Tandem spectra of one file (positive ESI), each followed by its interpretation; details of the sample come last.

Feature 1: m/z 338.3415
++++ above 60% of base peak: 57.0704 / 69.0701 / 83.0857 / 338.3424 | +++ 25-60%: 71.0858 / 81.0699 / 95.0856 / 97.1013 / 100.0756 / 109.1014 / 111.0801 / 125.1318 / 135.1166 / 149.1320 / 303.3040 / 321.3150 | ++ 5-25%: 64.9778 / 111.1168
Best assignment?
The ion is C22H44NO+. A better scan would help confirm this. Confidence 0.96. Observed at 547 s.
Possible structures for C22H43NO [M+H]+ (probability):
  N-cyclohexylhexadecanamide, CCCCCCCCCCCCCCCC(=O)NC1CCCCC1 (0.10)
  other (0.90)
Peak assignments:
  338.3424: C22H44NO+ (precursor)
  321.3150: C22H41O+ loss of NH3
  303.3040: C22H39+ loss of H2O + NH3
  149.1320: C11H17+ loss of C11H27NO
  135.1166: C10H15+
  125.1318: C9H17+
  111.1168: C8H15+
  111.0801: C7H11O+
  109.1014: C8H13+
  100.0756: C5H10NO+
  97.1013: C7H13+
  95.0856: C7H11+
  83.0857: C6H11+
  81.0699: C6H9+
  71.0858: C5H11+
  69.0701: C5H9+
  57.0704: C4H9+

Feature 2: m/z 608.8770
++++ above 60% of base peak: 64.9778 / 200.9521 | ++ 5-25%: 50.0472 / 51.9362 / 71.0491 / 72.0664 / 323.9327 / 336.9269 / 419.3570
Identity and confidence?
Reads as inorganic or metal-containing ion. Confidence 0.80. Observed at 515 s.

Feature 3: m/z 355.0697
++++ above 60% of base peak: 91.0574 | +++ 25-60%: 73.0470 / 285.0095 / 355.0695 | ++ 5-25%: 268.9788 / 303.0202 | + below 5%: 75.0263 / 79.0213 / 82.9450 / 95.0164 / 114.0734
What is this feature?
Reads as siloxane background ion. Confidence 0.95. Observed at 531 s.

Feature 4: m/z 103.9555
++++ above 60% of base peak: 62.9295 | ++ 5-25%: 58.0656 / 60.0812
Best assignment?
No formula scored well. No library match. Observed at 531 s.

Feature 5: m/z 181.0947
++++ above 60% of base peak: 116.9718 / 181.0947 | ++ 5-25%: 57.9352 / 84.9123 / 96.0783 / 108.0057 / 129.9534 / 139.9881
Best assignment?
Tentative composition C7H14N2NaO2+. Observed at 531 s.

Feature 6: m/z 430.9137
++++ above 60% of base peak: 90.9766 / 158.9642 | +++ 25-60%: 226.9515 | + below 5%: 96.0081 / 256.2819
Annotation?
Likely salt cluster ion: C6H6O12Na7+. Confidence 0.84. Observed at 538 s.

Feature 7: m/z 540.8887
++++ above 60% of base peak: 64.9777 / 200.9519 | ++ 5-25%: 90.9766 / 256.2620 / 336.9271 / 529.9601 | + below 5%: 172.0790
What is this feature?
Reads as inorganic or metal-containing ion. Confidence 0.80. Observed at 512 s.

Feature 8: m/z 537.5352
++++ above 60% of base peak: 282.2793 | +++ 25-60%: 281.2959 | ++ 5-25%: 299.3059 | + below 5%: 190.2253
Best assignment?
Likely N-[2-(hexadecanoylamino)ethyl]hexadecanamide, CCCCCCCCCCCCCCCC(=O)NCCNC(=O)CCCCCCCCCCCCCCC or a close isomer (C34H68N2O2, [M+H]+). Class: Fatty Acyls. Confidence 0.73. Observed at 530 s.
Possible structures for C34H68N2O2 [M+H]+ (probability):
  N-[2-(hexadecanoylamino)ethyl]hexadecanamide, CCCCCCCCCCCCCCCC(=O)NCCNC(=O)CCCCCCCCCCCCCCC (0.73)
  2-hexyl-N-[2-(2-hexyldecanoylamino)ethyl]decanamide, CCCCCCCCC(CCCCCC)C(=O)NCCNC(=O)C(CCCCCC)CCCCCCCC (0.04)
  other (0.23)
Peak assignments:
  299.3059: C18H39N2O+
  282.2793: C18H36NO+
  281.2959: C18H37N2+

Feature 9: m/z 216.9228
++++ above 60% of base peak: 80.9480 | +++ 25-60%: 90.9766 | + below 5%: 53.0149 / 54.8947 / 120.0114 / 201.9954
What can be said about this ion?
Reads as inorganic or metal-containing ion. Confidence 0.65. Observed at 509 s.

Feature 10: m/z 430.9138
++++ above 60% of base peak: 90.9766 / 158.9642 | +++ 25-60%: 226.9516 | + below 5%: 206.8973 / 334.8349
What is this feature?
Likely salt cluster ion: C6H6O12Na7+. Confidence 0.84. Observed at 515 s.

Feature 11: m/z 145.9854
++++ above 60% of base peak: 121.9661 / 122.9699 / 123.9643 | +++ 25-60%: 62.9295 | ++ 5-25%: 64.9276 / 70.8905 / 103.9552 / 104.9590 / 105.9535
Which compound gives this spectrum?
Reads as inorganic or metal-containing ion. Confidence 0.80. Observed at 544 s.

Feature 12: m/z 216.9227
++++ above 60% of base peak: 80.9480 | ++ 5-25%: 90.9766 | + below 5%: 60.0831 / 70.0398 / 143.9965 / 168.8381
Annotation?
Likely salt cluster ion: C2O2ClF3Na3+. Confidence 0.97. Observed at 531 s.

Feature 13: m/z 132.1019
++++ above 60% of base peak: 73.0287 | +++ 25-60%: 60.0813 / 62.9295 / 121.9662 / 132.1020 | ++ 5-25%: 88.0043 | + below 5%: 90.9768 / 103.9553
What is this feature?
Ion C6H14NO2+, likely [M]+ of C6H14NO2; structure open. Class: Organonitrogen compounds. Confidence 0.80. Observed at 540 s.
Possible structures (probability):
  2-formyloxyethyl(trimethyl)azanium, C[N+](C)(C)CCOC=O as [M]+ (0.26)
  Beta-alanine betaine, C[N+](C)(C)CCC(=O)[O-] as [M+H]+ (0.11)
  other (0.63)
Peak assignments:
  132.1020: C6H14NO2+ (precursor)
  73.0287: C3H5O2+ loss of C3H9N
  60.0813: C3H10N+ loss of C3H4O2

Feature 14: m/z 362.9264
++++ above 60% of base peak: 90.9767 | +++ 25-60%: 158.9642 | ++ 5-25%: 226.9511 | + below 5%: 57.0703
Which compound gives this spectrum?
Likely salt cluster ion: C5H5O10Na6+. Confidence 0.94. Observed at 518 s.

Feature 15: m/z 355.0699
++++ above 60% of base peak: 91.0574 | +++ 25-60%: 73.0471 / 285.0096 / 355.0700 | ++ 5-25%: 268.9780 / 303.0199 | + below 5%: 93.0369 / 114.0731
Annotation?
Reads as siloxane background ion. Confidence 0.95. Observed at 495 s.

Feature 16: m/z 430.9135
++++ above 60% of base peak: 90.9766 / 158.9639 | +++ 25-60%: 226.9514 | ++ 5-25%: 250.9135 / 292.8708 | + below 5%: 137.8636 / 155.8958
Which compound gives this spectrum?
Likely salt cluster ion: C6H6O12Na7+. Confidence 0.84. Observed at 561 s.

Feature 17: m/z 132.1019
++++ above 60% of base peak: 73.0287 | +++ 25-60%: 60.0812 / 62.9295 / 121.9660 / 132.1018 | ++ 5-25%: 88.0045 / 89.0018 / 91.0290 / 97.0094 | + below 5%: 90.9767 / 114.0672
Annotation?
Ion C6H14NO2+, likely [M]+ of C6H14NO2; structure open. Class: Organonitrogen compounds. Confidence 0.80. Observed at 517 s.
Possible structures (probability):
  2-formyloxyethyl(trimethyl)azanium, C[N+](C)(C)CCOC=O as [M]+ (0.26)
  Beta-alanine betaine, C[N+](C)(C)CCC(=O)[O-] as [M+H]+ (0.11)
  other (0.63)
Peak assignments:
  132.1018: C6H14NO2+ (precursor)
  73.0287: C3H5O2+ loss of C3H9N
  60.0812: C3H10N+ loss of C3H4O2

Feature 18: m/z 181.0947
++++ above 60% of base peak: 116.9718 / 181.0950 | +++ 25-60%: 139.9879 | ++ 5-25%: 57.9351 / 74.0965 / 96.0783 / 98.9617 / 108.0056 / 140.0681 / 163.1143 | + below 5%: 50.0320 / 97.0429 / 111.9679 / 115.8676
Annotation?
Tentative composition C7H14N2NaO2+. Some main peaks are unassigned, so the spectrum may be mixed. Observed at 508 s.

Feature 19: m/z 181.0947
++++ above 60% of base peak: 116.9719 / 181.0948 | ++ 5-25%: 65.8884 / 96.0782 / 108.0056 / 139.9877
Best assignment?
Tentative composition C7H14N2NaO2+. Observed at 553 s.

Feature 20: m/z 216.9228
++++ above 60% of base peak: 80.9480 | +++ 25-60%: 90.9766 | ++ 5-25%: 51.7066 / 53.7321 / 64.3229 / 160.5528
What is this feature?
Likely salt cluster ion: C2H2O4ClNa4+. Confidence 0.97. Observed at 554 s.

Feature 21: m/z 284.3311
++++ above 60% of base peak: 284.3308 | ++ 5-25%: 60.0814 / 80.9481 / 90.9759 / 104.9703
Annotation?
The ion is C19H42N+. Observed at 525 s.

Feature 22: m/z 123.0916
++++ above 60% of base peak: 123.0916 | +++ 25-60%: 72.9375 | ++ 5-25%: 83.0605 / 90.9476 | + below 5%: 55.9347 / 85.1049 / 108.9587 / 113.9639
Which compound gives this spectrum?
The ion is C7H11N2+. A better scan would help confirm this. Observed at 539 s.

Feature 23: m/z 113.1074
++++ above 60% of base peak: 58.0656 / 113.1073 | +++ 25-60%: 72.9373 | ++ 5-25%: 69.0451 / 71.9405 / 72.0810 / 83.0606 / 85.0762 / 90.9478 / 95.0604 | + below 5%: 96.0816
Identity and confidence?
Ion C6H13N2+, likely [M+H]+ of C6H12N2; structure open. Confidence 0.72. Observed at 522 s.
Peak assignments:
  113.1073: C6H13N2+ (precursor)
  96.0816: C6H10N+ loss of NH3
  85.0762: C4H9N2+ loss of C2H4
  83.0606: C4H7N2+ loss of C2H6
  72.0810: C4H10N+ loss of C2H3N
  69.0451: C3H5N2+ loss of C3H8
  58.0656: C3H8N+ loss of C3H5N

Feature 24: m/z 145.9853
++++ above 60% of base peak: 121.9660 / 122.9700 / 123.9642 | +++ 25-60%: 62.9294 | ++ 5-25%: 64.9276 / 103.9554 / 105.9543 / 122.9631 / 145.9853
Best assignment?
Reads as inorganic or metal-containing ion. Confidence 0.80. Observed at 516 s.

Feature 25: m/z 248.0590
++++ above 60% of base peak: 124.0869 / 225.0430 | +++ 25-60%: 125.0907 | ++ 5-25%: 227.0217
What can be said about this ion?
Reads as siloxane background ion. Confidence 0.95. Observed at 498 s.

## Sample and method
Instrument: Q Exactive
Method: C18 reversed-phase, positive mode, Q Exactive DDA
Run type: blank
Project: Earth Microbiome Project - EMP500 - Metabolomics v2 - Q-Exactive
